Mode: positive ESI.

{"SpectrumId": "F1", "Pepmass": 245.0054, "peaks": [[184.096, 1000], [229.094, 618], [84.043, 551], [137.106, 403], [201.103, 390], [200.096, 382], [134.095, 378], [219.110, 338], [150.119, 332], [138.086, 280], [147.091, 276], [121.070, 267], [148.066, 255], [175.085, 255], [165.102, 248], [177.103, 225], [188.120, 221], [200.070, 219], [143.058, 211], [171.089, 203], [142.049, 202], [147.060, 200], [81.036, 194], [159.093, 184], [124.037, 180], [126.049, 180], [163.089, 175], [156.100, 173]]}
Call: No formula scored well. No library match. Retention 0.5 min.

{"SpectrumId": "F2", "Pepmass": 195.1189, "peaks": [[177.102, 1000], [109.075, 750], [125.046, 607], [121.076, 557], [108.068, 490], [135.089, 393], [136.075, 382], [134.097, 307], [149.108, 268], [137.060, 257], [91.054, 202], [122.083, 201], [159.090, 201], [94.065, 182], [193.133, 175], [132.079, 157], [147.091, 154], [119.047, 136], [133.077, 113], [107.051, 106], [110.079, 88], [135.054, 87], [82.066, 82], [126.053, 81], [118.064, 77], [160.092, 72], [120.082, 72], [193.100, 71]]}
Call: By mass alone: 91.054 C7H7+. Often a marker: 91.054 (benzyl or tropylium); isomers are possible. No formula scored well. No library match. Retention 0.6 min.

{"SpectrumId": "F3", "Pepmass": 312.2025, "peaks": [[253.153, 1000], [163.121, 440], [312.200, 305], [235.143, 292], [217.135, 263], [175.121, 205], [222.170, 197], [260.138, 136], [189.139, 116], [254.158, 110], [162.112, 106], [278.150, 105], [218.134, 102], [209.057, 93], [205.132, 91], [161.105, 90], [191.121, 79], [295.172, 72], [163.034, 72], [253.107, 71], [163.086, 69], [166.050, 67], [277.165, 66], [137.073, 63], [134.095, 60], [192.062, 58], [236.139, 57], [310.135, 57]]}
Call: Best ion formula, uncertain: C14H26N5O3+. Confidence 0.59. Retention 0.8 min.
Annotated peaks: m/z 312.200 precursor; m/z 295.172 C14H23N4O3+ (loss of NH3); m/z 277.165 C14H21N4O2+ (loss of H2O + NH3); m/z 253.153 C13H21N2O3+ (loss of CH5N3); m/z 235.143 C13H19N2O2+ (loss of CH7N3O); m/z 222.170 C11H20N5+ (loss of C3H6O3); m/z 205.132 C12H17N2O+; m/z 175.121 C11H15N2+; m/z 166.050 C8H8NO3+; m/z 163.121 C10H15N2+; m/z 163.086 C9H11N2O+; m/z 162.112 C7H16NO3+; m/z 161.105 C10H13N2+; m/z 134.095 C9H12N+

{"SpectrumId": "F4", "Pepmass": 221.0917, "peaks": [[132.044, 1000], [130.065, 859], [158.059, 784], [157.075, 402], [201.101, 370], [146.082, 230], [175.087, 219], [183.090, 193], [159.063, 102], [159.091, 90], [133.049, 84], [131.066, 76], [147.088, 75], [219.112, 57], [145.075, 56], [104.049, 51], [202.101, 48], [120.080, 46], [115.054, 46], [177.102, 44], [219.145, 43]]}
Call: [M+H]+ of C11H12N2O3; best candidate, uncertain: Oxindolylalanine, NC(CC1C(=O)Nc2ccccc21)C(=O)O. Confidence 0.52. Retention 0.6 min.
Candidates for C11H12N2O3 [M+H]+, with the chance of each: Oxindolylalanine, NC(CC1C(=O)Nc2ccccc21)C(=O)O 0.52; 2-amino-3-(3-hydroxyindol-3-yl)propanoic acid, NC(CC1(O)C=Nc2ccccc21)C(=O)O 0.03; NC1CC2(O)C(O)c3ccccc3N2C1=O (in silico) 0.03; not listed 0.42
Annotated peaks: m/z 177.102 C10H13N2O+ (loss of CO2); m/z 159.091 C10H11N2+ (loss of CH2O3); m/z 158.059 C10H8NO+ (loss of CH5NO2); m/z 157.075 C10H9N2+ (loss of CH2O2 + H2O); m/z 145.075 C9H9N2+ (loss of C2H4O3); m/z 132.044 C8H6NO+ (loss of C3H7NO2); m/z 130.065 C9H8N+ (loss of C2H5NO3); m/z 120.080 C8H10N+; m/z 115.054 C9H7+; m/z 104.049 C7H6N+

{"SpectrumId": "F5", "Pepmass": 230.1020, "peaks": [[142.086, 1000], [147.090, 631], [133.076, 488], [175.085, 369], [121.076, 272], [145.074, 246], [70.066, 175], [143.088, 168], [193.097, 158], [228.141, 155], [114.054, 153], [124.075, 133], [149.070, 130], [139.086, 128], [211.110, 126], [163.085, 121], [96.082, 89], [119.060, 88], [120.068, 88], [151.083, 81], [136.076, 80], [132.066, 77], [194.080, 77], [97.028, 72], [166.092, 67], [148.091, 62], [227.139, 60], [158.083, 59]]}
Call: Best ion formula, uncertain: C10H16NO5+. Another ion of the same compound would help confirm this. Retention 0.4 min.

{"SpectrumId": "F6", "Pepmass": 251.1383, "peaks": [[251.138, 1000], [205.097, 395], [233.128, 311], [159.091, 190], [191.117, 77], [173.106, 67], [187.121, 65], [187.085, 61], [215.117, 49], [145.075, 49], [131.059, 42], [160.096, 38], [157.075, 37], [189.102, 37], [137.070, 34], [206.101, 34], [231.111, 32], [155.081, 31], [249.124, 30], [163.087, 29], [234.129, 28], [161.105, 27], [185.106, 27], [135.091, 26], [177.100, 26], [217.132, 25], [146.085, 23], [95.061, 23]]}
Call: Likely formula C13H18N2O3 ([M+H]+, ion C13H19N2O3+). Confidence 0.75. Retention 0.4 min.
Annotated peaks: m/z 251.138 precursor; m/z 233.128 C13H17N2O2+ (loss of H2O); m/z 215.117 C13H15N2O+ (loss of 2 H2O); m/z 205.097 C11H13N2O2+ (loss of C2H6O); m/z 191.117 C11H15N2O+ (loss of C2H4O2); m/z 189.102 C11H13N2O+ (loss of C2H6O2); m/z 187.121 C12H15N2+ (loss of CH2O2 + H2O); m/z 187.085 C11H11N2O+ (loss of C2H8O2); m/z 185.106 C12H13N2+ (loss of CH6O3); m/z 177.100 C10H13N2O+ (loss of C3H6O2); m/z 173.106 C11H13N2+ (loss of C2H6O3); m/z 163.087 C9H11N2O+ (loss of C4H8O2); m/z 159.091 C10H11N2+ (loss of C3H8O3); m/z 157.075 C10H9N2+ (loss of C3H10O3); m/z 155.081 C7H11N2O2+ (loss of C6H8O); m/z 145.075 C9H9N2+; m/z 137.070 C7H9N2O+; m/z 135.091 C8H11N2+; m/z 131.059 C8H7N2+; m/z 95.061 C5H7N2+

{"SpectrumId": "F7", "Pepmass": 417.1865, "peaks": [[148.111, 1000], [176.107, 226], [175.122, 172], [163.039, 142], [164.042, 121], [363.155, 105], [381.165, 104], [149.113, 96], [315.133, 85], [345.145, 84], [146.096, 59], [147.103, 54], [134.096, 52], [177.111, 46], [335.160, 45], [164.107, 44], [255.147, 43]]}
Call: Losses from the precursor: 2 H2O to 381.165, 3 H2O to 363.155. By mass alone: 148.111 C10H14N+, 146.096 C10H12N+, 134.096 C9H12N+. No formula scored well. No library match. Retention 0.7 min.

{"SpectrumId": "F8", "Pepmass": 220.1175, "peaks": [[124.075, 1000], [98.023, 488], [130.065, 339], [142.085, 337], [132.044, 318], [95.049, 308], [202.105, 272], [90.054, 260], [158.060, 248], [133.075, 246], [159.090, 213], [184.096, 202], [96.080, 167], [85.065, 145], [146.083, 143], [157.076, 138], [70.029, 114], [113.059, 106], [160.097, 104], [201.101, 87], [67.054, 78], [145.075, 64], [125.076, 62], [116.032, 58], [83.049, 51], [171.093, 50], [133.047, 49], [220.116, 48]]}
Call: Likely pantothenic acid, CC(C)(CO)C(O)C(=O)NCCC(=O)O (C9H17NO5, [M+H]+). Confidence 0.79. Retention 0.6 min.
Candidates for C9H17NO5 [M+H]+, with the chance of each: pantothenic acid, CC(C)(CO)C(O)C(=O)NCCC(=O)O 0.79; 3-[(3,5-dihydroxy-3-methylpentanoyl)amino]propanoic acid, CC(O)(CCO)CC(=O)NCCC(=O)O 0.03; not listed 0.18
Annotated peaks: m/z 220.116 precursor; m/z 202.105 C9H16NO4+ (loss of H2O); m/z 184.096 C9H14NO3+ (loss of 2 H2O); m/z 142.085 C7H12NO2+ (loss of C2H6O3); m/z 132.044 C8H6NO+ (loss of CH12O4); m/z 130.065 C9H8N+ (loss of H10O5); m/z 124.075 C7H10NO+ (loss of C2H8O4); m/z 116.032 C4H6NO3+; m/z 113.059 C6H9O2+; m/z 98.023 C4H4NO2+; m/z 96.080 C6H10N+; m/z 95.049 C6H7O+; m/z 90.054 C3H8NO2+; m/z 85.065 C5H9O+; m/z 83.049 C5H7O+; m/z 70.029 C3H4NO+; m/z 67.054 C5H7+

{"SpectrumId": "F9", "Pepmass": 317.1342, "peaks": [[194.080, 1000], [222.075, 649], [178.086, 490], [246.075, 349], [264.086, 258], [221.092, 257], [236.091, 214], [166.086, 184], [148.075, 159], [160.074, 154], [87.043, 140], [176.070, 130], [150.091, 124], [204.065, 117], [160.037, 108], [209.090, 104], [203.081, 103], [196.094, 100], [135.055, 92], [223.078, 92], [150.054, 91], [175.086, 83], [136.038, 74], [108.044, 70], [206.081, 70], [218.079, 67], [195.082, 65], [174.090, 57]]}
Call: Best ion formula, uncertain: C13H21N2O7+. Confidence 0.61. Retention 0.4 min.
Annotated peaks: m/z 264.086 C13H14NO5+ (loss of 2 H2O + NH3); m/z 246.075 C13H12NO4+ (loss of H9NO3); m/z 236.091 C12H14NO4+ (loss of CH7NO3); m/z 222.075 C11H12NO4+ (loss of C2H9NO3); m/z 221.092 C11H13N2O3+ (loss of C2H8O4); m/z 218.079 C12H12NO3+ (loss of CH9NO4); m/z 209.090 C10H13N2O3+; m/z 206.081 C11H12NO3+; m/z 204.065 C11H10NO3+; m/z 203.081 C11H11N2O2+; m/z 196.094 C10H14NO3+; m/z 194.080 C10H12NO3+; m/z 178.086 C10H12NO2+; m/z 176.070 C10H10NO2+; m/z 175.086 C10H11N2O+; m/z 174.090 C11H12NO+; m/z 166.086 C9H12NO2+; m/z 160.074 C10H10NO+; m/z 160.037 C9H6NO2+; m/z 150.091 C9H12NO+; m/z 150.054 C8H8NO2+; m/z 148.075 C9H10NO+; m/z 136.038 C7H6NO2+; m/z 135.055 C7H7N2O+; m/z 108.044 C6H6NO+; m/z 87.043 C4H7O2+

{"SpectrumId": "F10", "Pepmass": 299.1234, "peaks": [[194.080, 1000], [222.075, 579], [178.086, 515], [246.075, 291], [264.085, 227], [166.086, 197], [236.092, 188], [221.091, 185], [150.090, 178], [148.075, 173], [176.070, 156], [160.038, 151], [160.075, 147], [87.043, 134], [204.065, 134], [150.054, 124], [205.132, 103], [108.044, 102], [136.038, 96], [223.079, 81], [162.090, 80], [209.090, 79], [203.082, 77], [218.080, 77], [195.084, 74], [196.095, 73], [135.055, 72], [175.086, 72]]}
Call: Best ion formula, uncertain: C13H19N2O6+. Confidence 0.81. Retention 0.7 min.
Annotated peaks: m/z 264.085 C13H14NO5+ (loss of H2O + NH3); m/z 246.075 C13H12NO4+ (loss of 2 H2O + NH3); m/z 236.092 C12H14NO4+ (loss of CH5NO2); m/z 222.075 C11H12NO4+ (loss of C2H7NO2); m/z 221.091 C11H13N2O3+ (loss of C2H6O3); m/z 218.080 C12H12NO3+ (loss of CH7NO3); m/z 209.090 C10H13N2O3+ (loss of C3H6O3); m/z 204.065 C11H10NO3+ (loss of C2H9NO3); m/z 196.095 C10H14NO3+; m/z 194.080 C10H12NO3+; m/z 178.086 C10H12NO2+; m/z 176.070 C10H10NO2+; m/z 175.086 C10H11N2O+; m/z 166.086 C9H12NO2+; m/z 162.090 C10H12NO+; m/z 160.075 C10H10NO+; m/z 160.038 C9H6NO2+; m/z 150.090 C9H12NO+; m/z 150.054 C8H8NO2+; m/z 148.075 C9H10NO+; m/z 136.038 C7H6NO2+; m/z 135.055 C7H7N2O+; m/z 108.044 C6H6NO+; m/z 87.043 C4H7O2+

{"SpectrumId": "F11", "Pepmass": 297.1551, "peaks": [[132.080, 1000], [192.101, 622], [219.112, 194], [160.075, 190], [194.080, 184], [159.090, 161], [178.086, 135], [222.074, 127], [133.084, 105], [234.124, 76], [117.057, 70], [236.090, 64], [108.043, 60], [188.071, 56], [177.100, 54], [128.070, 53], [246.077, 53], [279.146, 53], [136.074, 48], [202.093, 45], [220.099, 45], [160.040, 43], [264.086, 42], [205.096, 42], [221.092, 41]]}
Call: By mass alone: 159.090 C10H11N2+, 132.080 C9H10N+. Often a marker: 159.090 (tryptophan immonium); isomers are possible. Formula candidates: C13H21N4O4+ 0.25. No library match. Retention 0.9 min.

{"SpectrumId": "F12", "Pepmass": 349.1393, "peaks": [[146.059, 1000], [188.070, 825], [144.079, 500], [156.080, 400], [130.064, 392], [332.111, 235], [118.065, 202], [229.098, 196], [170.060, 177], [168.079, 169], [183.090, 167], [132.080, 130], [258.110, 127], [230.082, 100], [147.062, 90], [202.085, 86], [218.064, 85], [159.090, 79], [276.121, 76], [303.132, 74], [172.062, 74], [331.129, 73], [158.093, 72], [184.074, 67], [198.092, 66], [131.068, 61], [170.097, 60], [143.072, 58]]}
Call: Likely formula C17H20N2O6 ([M+H]+, ion C17H21N2O6+). Confidence 0.78. Retention 0.8 min.
Annotated peaks: m/z 332.111 C17H18NO6+ (loss of NH3); m/z 331.129 C17H19N2O5+ (loss of H2O); m/z 303.132 C16H19N2O4+ (loss of CH2O2); m/z 276.121 C15H18NO4+ (loss of C2H3NO2); m/z 258.110 C15H16NO3+ (loss of C2H5NO3); m/z 218.064 C8H12NO6+; m/z 202.085 C12H12NO2+; m/z 188.070 C11H10NO2+; m/z 184.074 C12H10NO+; m/z 183.090 C12H11N2+; m/z 170.060 C11H8NO+; m/z 168.079 C12H10N+; m/z 159.090 C10H11N2+; m/z 156.080 C11H10N+; m/z 146.059 C9H8NO+; m/z 144.079 C10H10N+; m/z 132.080 C9H10N+; m/z 130.064 C9H8N+; m/z 118.065 C8H8N+

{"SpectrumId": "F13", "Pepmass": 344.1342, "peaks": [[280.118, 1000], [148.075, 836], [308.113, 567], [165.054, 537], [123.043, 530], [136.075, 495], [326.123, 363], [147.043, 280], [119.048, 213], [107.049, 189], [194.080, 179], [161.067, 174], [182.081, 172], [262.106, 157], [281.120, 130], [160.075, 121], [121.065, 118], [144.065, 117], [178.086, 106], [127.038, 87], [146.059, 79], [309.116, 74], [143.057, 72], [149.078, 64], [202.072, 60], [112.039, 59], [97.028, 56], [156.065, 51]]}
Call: [M+H]+ of C15H21NO8; probably N-Fructosyl tyrosine, O=C(O)C(Cc1ccc(O)cc1)NCC1(O)OC(CO)C(O)C1O or a near isomer. Class: Carboxylic acids and derivatives. Confidence 0.81. Retention 0.3 min.
Candidates for C15H21NO8 [M+H]+, with the chance of each: N-(1-deoxy-fructopyranos-1-yl)-tyrosine betaine, O=C(O)C(Cc1ccc(O)cc1)NCC1(O)OCC(O)C(O)C1O 0.16; N-Fructosyl tyrosine, O=C(O)C(Cc1ccc(O)cc1)NCC1(O)OC(CO)C(O)C1O 0.16; O=C(O)C(Cc1ccc(O)cc1)NCC(=O)C(O)C(O)C(O)CO 0.04; not listed 0.64
Annotated peaks: m/z 326.123 C15H20NO7+ (loss of H2O); m/z 308.113 C15H18NO6+ (loss of 2 H2O); m/z 280.118 C14H18NO5+ (loss of CH2O2 + H2O); m/z 262.106 C14H16NO4+ (loss of CH6O4); m/z 194.080 C10H12NO3+; m/z 182.081 C9H12NO3+; m/z 178.086 C10H12NO2+; m/z 165.054 C9H9O3+; m/z 160.075 C10H10NO+; m/z 156.065 C7H10NO3+; m/z 148.075 C9H10NO+; m/z 147.043 C9H7O2+; m/z 146.059 C9H8NO+; m/z 144.065 C6H10NO3+; m/z 136.075 C8H10NO+; m/z 127.038 C6H7O3+; m/z 123.043 C7H7O2+; m/z 121.065 C8H9O+; m/z 119.048 C8H7O+; m/z 112.039 C5H6NO2+; m/z 107.049 C7H7O+; m/z 97.028 C5H5O2+

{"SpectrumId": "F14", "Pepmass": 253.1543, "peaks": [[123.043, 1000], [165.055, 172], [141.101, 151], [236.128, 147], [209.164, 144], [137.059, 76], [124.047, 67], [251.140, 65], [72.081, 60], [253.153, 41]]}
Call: [M+H]+ of C13H20N2O3; best candidate, uncertain: N-(4-aminobutyl)-3-(3,4-dihydroxyphenyl)propanimidic acid, NCCCCNC(=O)CCc1ccc(O)c(O)c1. Class: Phenols. Confidence 0.69. Retention 0.5 min.
Candidates for C13H20N2O3 [M+H]+, with the chance of each: N-(4-aminobutyl)-3-(3,4-dihydroxyphenyl)propanimidic acid, NCCCCNC(=O)CCc1ccc(O)c(O)c1 0.69; not listed 0.31
Annotated peaks: m/z 253.153 precursor; m/z 236.128 C13H18NO3+ (loss of NH3); m/z 209.164 C12H21N2O+ (loss of CO2); m/z 165.055 C9H9O3+ (loss of C4H12N2); m/z 141.101 C7H13N2O+; m/z 137.059 C8H9O2+; m/z 123.043 C7H7O2+; m/z 72.081 C4H10N+

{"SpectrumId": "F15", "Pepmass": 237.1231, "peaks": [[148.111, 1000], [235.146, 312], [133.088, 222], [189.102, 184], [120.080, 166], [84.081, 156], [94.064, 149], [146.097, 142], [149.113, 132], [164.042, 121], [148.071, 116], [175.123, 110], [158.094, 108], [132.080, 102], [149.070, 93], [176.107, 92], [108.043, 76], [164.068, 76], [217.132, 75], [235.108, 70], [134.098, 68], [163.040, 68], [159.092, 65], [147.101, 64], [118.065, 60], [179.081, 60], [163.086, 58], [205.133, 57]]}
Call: Likely formula C12H16N2O3 ([M+H]+, ion C12H17N2O3+). Confidence 0.76. Retention 0.8 min.
Annotated peaks: m/z 179.081 C9H11N2O2+ (loss of C3H6O); m/z 176.107 C11H14NO+ (loss of CH3NO2); m/z 164.068 C9H10NO2+ (loss of C3H7NO); m/z 163.086 C9H11N2O+ (loss of C3H6O2); m/z 149.070 C8H9N2O+ (loss of C4H8O2); m/z 148.111 C10H14N+ (loss of C2H3NO3); m/z 132.080 C9H10N+; m/z 120.080 C8H10N+; m/z 118.065 C8H8N+; m/z 108.043 C6H6NO+; m/z 94.064 C6H8N+; m/z 84.081 C5H10N+

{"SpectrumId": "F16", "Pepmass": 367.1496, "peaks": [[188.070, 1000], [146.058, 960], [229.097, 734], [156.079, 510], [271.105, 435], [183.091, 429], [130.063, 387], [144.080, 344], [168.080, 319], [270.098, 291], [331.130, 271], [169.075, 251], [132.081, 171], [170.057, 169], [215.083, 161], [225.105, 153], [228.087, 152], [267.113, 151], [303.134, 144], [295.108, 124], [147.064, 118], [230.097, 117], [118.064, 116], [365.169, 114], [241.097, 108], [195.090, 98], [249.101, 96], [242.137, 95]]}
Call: Tentatively 1-beta-D-Glucopyranosyl-L-tryptophan, NC(Cc1cn(C2OC(CO)C(O)C(O)C2O)c2ccccc12)C(=O)O or a related isomer (C17H22N2O7, [M+H]+). Confidence 0.51. Retention 0.8 min.
Candidates for C17H22N2O7 [M+H]+, with the chance of each: 1-beta-D-Glucopyranosyl-L-tryptophan, NC(Cc1cn(C2OC(CO)C(O)C(O)C2O)c2ccccc12)C(=O)O 0.19; O=CC(NC(Cc1c[nH]c2ccccc12)C(=O)O)C(O)C(O)C(O)CO (in silico) 0.04; not listed 0.77
Annotated peaks: m/z 303.134 C16H19N2O4+ (loss of CH2O2 + H2O); m/z 295.108 C17H15N2O3+ (loss of H8O4); m/z 271.105 C15H15N2O3+ (loss of C2H8O4); m/z 249.101 C16H13N2O+; m/z 242.137 C12H20NO4+; m/z 241.097 C14H13N2O2+; m/z 229.097 C13H13N2O2+; m/z 225.105 C7H17N2O6+; m/z 195.090 C13H11N2+; m/z 188.070 C11H10NO2+; m/z 183.091 C12H11N2+; m/z 169.075 C11H9N2+; m/z 168.080 C12H10N+; m/z 156.079 C11H10N+; m/z 146.058 C9H8NO+; m/z 144.080 C10H10N+; m/z 132.081 C9H10N+; m/z 130.063 C9H8N+; m/z 118.064 C8H8N+

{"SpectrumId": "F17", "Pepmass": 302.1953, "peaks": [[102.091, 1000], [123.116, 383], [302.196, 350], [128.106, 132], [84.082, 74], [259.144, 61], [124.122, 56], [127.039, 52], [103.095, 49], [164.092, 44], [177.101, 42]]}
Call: [M+H]+ of C15H27NO5; best candidate, uncertain: CC1(C)CC(OC(=O)CCC(=O)O)CC(C)(C)N1CCO. Confidence 0.63. Retention 0.8 min.
Candidates for C15H27NO5 [M+H]+, with the chance of each: CC1(C)CC(OC(=O)CCC(=O)O)CC(C)(C)N1CCO 0.63; CC1(C)CC(O)CC(C)(C)N1CCOC(=O)CCC(=O)O 0.05; CCON1C(C)(C)CC(OC(=O)CCC(=O)O)CC1(C)C 0.04; CC(O)N1C(C)(C)CC(OC(=O)CCC(=O)O)CC1(C)C 0.03; not listed 0.25
Annotated peaks: m/z 302.196 precursor; m/z 164.092 C6H14NO4+; m/z 128.106 C7H14NO+; m/z 127.039 C6H7O3+; m/z 123.116 C9H15+; m/z 102.091 C5H12NO+

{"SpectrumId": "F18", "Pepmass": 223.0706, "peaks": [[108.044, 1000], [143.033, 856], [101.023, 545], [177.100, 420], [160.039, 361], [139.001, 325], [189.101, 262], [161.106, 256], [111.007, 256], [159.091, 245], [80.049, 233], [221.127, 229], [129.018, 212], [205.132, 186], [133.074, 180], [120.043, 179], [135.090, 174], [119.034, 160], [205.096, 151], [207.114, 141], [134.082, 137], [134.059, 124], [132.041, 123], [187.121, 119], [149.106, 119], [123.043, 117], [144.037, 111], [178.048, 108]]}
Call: Best ion formula, uncertain: C10H11N2O4+. This spectrum alone may not be enough to confirm it. Confidence 0.51. Retention 0.4 min.
Annotated peaks: m/z 178.048 C9H8NO3+ (loss of CH3NO); m/z 160.039 C9H6NO2+ (loss of CH5NO2); m/z 143.033 C6H7O4+ (loss of C4H4N2); m/z 135.090 C8H11N2+ (loss of C2O4); m/z 134.059 C8H8NO+ (loss of C2H3NO3); m/z 133.074 C8H9N2+ (loss of C2H2O4); m/z 129.018 C5H5O4+ (loss of C5H6N2); m/z 123.043 C7H7O2+; m/z 120.043 C7H6NO+; m/z 119.034 C4H7O4+; m/z 111.007 C5H3O3+; m/z 108.044 C6H6NO+; m/z 101.023 C4H5O3+; m/z 80.049 C5H6N+

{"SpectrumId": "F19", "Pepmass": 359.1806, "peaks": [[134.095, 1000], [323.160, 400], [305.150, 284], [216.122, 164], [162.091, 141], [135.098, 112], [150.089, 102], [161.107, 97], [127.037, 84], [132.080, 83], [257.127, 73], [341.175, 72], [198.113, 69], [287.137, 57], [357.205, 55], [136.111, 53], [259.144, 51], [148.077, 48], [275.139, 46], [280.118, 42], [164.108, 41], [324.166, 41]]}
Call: Likely formula C16H26N2O7 ([M+H]+, ion C16H27N2O7+). Confidence 0.82. Retention 0.6 min.
Candidates for C16H26N2O7 [M+H]+, with the chance of each: O=Cc1ccc(CO)n1CCCCNCC(=O)C(O)C(O)C(O)CO (in silico) 0.15; not listed 0.85
Annotated peaks: m/z 323.160 C16H23N2O5+ (loss of 2 H2O); m/z 305.150 C16H21N2O4+ (loss of 3 H2O); m/z 287.137 C16H19N2O3+ (loss of H8O4); m/z 275.139 C15H19N2O3+ (loss of CH8O4); m/z 259.144 C15H19N2O2+; m/z 257.127 C15H17N2O2+; m/z 216.122 C10H18NO4+; m/z 198.113 C10H16NO3+; m/z 162.091 C10H12NO+; m/z 161.107 C10H13N2+; m/z 150.089 C9H12NO+; m/z 136.111 C9H14N+; m/z 134.095 C9H12N+; m/z 132.080 C9H10N+; m/z 127.037 C6H7O3+

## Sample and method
Organism: Solanum tuberosum
Acquired on: maXis
Preparation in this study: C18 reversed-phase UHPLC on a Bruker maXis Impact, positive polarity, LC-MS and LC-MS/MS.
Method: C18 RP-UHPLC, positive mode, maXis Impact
Dataset: Food potato 2018
MassIVE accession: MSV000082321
